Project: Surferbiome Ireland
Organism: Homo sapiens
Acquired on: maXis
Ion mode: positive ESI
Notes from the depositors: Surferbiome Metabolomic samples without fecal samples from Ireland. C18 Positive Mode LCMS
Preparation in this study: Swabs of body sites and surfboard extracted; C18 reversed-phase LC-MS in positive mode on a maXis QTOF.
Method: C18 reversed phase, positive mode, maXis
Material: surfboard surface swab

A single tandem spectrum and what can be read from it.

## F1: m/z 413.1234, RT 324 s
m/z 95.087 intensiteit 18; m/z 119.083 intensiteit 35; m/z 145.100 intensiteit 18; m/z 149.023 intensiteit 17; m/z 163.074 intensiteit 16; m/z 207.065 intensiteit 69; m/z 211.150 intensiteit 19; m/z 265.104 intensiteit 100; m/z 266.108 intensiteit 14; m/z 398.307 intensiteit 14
Possibly a dimer of the ion at 207.065.
